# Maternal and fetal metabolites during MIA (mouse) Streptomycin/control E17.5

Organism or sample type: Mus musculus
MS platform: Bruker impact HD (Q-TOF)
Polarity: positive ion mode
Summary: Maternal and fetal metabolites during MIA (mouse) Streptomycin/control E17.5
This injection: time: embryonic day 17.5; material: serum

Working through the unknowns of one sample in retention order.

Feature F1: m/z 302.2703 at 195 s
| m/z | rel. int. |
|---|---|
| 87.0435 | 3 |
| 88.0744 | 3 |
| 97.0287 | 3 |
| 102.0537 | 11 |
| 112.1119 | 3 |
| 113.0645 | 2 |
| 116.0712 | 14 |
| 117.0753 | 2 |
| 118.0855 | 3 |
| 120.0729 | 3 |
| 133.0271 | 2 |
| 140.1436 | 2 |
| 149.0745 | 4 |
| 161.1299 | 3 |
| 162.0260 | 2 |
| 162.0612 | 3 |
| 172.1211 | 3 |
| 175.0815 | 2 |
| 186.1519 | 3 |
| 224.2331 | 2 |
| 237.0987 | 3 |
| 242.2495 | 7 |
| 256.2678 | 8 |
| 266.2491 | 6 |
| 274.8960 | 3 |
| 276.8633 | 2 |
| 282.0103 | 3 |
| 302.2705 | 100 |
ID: Precursor loses 2 H2O to 266.2491, C2H4O2 to 242.2495. Best ion formula, uncertain: C17H36NO3+.

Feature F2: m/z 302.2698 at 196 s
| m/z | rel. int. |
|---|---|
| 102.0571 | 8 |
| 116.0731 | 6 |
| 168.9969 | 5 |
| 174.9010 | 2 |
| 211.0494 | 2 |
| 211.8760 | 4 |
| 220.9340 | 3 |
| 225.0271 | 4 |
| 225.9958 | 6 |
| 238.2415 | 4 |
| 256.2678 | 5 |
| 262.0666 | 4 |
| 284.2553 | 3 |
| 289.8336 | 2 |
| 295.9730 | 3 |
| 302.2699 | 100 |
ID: Best ion formula, uncertain: C17H36NO3+. This scan alone may not settle the call.

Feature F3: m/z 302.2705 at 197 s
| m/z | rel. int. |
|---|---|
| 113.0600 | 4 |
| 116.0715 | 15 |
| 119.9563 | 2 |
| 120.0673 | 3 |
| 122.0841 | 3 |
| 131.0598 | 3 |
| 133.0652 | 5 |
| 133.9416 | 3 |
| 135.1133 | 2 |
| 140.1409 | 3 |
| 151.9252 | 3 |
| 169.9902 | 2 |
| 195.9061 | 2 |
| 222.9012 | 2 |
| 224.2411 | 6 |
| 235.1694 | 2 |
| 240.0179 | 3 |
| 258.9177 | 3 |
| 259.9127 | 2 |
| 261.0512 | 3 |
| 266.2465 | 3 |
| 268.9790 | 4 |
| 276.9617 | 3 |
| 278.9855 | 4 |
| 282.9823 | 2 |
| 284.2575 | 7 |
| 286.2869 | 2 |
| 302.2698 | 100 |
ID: Best ion formula, uncertain: C17H36NO3+.

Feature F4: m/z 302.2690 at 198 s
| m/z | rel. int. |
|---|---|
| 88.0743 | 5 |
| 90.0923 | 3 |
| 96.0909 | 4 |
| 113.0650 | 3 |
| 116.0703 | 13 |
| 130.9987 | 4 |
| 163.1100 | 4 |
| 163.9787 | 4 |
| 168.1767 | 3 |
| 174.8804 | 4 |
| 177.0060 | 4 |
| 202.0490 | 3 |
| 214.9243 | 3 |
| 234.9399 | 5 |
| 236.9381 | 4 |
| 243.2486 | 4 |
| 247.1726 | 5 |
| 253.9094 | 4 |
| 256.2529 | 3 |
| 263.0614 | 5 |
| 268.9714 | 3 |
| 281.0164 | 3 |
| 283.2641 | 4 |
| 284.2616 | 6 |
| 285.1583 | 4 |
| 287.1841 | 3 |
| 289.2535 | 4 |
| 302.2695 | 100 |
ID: Best ion formula, uncertain: C17H36NO3+.

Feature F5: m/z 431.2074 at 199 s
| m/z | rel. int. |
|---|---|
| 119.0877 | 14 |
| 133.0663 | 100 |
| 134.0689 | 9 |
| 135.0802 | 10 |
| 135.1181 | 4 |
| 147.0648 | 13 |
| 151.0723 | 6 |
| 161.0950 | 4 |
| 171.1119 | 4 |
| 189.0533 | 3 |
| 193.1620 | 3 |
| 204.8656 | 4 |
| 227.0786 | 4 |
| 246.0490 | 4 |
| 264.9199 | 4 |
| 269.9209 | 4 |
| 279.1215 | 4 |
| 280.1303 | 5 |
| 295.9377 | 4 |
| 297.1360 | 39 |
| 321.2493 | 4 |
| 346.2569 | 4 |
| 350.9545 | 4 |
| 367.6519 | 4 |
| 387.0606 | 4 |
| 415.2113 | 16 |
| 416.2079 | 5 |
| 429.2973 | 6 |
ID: Best ion formula, uncertain: C24H31O7+.

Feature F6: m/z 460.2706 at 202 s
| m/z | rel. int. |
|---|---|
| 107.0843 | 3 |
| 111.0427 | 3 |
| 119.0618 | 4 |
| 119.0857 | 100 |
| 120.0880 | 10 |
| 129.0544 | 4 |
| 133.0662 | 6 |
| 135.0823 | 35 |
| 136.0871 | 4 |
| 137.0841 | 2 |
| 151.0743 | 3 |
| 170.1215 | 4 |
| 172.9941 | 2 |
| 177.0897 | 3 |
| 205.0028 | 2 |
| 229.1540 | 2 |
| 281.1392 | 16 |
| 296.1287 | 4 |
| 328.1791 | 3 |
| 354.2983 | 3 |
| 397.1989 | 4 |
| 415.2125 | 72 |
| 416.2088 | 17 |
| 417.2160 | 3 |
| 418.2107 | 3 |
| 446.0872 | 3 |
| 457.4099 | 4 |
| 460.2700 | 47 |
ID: Precursor loses C2H7N to 415.2125.

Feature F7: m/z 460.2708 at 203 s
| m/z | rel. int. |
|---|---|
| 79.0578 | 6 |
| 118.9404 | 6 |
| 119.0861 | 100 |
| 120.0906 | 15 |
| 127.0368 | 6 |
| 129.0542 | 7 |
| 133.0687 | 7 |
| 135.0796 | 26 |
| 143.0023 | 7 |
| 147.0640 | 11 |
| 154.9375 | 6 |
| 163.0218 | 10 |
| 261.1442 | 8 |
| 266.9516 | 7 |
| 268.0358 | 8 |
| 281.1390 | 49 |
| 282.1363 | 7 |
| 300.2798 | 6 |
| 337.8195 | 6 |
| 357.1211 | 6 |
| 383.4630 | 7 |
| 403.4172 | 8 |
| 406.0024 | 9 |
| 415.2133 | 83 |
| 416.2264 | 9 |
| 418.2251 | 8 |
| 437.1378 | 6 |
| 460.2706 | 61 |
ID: Precursor loses C2H7N to 415.2133.

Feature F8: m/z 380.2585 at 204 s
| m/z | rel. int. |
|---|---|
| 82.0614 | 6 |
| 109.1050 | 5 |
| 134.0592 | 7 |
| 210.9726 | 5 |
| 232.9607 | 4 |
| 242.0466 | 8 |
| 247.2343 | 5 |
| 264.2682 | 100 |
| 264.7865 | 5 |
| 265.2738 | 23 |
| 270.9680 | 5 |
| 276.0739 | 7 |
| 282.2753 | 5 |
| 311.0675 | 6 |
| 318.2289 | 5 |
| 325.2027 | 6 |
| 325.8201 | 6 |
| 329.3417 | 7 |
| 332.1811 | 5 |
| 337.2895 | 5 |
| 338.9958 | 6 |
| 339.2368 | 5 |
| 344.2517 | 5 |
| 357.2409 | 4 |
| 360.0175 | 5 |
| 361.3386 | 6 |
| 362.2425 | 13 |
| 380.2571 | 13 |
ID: Composition C18H39NO5P+; not identified further.

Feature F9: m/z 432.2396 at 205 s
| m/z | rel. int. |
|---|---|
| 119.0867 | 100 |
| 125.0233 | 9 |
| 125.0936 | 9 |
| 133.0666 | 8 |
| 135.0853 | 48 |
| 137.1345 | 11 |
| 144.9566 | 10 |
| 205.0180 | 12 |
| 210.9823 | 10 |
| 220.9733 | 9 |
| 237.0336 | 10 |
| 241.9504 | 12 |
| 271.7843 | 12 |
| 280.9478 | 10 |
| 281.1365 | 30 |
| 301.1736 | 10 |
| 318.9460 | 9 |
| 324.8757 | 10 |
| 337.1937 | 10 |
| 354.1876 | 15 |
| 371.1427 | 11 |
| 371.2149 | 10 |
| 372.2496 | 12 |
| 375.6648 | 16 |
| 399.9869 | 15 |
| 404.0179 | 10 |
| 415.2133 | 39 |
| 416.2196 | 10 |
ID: Precursor loses NH3 to 415.2133. Best ion formula, uncertain: C24H34NO6+.

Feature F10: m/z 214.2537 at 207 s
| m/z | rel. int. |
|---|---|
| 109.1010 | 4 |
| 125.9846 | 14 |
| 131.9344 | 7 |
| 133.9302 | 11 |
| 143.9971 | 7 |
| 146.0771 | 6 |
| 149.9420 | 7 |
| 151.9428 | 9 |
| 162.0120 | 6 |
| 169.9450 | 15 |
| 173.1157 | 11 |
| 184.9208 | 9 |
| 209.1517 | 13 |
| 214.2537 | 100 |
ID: Best ion formula, uncertain: C14H32N+.

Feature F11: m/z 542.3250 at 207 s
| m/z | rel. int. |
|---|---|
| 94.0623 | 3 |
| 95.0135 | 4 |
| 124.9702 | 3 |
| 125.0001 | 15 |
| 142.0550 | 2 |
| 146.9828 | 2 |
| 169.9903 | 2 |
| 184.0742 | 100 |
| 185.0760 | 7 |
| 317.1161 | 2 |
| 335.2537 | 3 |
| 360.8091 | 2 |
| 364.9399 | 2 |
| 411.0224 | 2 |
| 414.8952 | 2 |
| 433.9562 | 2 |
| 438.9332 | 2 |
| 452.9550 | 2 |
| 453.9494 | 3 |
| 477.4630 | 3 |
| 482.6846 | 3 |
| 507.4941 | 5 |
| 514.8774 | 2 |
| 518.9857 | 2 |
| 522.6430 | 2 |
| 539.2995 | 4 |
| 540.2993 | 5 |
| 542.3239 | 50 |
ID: Tentatively the lipid LPC 20:5 (C28H48NO7P, [M+H]+). This scan alone may not settle the call.

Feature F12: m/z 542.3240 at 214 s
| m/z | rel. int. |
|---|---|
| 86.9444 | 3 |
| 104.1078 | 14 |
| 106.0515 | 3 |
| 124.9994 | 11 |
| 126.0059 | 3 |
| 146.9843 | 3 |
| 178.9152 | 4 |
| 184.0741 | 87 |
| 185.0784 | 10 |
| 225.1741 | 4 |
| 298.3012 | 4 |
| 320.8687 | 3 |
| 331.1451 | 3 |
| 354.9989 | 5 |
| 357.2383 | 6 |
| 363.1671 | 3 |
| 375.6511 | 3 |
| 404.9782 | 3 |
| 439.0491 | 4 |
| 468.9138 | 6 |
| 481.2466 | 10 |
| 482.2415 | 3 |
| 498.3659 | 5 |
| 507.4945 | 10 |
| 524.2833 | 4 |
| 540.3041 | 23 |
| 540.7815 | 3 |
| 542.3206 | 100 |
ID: Likely formula C28H48NO7P ([M+H]+, ion C28H49NO7P+). Likely class: Glycerophospholipids.

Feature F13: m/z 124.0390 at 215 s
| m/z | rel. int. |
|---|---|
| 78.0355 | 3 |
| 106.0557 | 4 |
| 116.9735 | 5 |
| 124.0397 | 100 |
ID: Best ion formula, uncertain: C6H6NO2+. This scan alone may not settle the call.

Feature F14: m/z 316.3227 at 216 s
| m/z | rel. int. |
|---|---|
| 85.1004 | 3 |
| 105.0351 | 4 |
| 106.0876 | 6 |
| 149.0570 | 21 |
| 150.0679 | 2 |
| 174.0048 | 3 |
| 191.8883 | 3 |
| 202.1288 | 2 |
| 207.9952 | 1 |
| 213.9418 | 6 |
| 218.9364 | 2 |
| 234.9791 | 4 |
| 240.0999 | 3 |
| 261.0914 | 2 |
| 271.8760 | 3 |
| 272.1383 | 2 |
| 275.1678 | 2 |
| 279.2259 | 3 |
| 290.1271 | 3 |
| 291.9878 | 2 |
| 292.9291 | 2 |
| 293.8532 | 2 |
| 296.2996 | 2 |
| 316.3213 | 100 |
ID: Best ion formula, uncertain: C19H42NO2+.

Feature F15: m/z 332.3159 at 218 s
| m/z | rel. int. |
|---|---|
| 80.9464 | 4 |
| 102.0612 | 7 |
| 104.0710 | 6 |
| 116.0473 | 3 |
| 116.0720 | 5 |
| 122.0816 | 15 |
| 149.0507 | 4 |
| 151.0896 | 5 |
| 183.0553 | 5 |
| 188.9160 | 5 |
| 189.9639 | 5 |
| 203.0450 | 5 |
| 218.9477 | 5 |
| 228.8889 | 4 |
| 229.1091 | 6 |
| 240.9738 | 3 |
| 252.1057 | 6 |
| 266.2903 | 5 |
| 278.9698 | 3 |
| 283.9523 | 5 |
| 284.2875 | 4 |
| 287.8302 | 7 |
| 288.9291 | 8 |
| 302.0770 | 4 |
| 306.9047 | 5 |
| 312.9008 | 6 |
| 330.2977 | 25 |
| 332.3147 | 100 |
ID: Best ion formula, uncertain: C19H42NO3+.

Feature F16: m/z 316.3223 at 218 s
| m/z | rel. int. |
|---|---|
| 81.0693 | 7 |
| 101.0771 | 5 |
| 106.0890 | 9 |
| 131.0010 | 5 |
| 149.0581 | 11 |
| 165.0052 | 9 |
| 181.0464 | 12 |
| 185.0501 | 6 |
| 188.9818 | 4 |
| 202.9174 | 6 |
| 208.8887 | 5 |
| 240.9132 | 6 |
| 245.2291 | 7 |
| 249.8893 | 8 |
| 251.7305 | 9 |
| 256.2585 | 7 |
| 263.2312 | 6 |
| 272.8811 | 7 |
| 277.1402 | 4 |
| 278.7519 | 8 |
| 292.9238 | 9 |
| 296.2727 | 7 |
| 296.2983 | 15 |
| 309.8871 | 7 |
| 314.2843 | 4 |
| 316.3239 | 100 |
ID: Best ion formula, uncertain: C19H42NO2+.

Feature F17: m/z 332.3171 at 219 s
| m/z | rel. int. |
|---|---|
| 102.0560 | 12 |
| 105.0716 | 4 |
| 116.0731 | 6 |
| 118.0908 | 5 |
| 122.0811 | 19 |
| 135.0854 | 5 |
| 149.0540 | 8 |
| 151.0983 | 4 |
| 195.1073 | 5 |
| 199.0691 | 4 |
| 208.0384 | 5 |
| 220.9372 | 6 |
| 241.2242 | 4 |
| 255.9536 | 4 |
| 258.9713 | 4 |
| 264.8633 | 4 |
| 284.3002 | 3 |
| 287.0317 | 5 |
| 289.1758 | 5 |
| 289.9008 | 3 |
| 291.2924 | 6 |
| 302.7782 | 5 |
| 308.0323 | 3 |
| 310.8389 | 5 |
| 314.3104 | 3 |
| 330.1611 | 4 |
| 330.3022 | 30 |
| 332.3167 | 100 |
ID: Best ion formula, uncertain: C19H42NO3+.

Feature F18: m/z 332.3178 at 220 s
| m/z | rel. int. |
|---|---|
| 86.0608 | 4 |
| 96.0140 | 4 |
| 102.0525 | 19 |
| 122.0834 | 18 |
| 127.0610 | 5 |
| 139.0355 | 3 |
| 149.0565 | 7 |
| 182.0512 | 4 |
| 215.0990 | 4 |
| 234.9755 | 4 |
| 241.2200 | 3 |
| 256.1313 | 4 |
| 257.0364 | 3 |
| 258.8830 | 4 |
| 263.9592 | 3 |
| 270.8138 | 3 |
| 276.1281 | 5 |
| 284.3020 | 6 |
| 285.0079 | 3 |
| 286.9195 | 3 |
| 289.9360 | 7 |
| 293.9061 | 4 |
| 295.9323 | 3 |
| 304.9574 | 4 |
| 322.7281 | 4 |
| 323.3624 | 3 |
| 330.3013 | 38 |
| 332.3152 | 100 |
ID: Best ion formula, uncertain: C19H42NO3+. This scan alone may not settle the call.

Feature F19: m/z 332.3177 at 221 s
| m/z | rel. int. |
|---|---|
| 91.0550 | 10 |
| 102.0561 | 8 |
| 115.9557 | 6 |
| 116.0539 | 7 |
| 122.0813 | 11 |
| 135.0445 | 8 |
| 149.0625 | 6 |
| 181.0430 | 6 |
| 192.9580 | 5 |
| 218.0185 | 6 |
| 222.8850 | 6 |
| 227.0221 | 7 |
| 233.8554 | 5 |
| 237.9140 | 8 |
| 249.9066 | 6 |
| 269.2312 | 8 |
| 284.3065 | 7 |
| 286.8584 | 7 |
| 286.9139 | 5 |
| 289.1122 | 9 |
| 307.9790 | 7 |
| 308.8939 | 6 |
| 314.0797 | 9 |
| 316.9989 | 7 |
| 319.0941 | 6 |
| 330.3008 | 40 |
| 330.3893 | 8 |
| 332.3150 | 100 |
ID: Best ion formula, uncertain: C19H42NO3+. This scan alone may not settle the call.
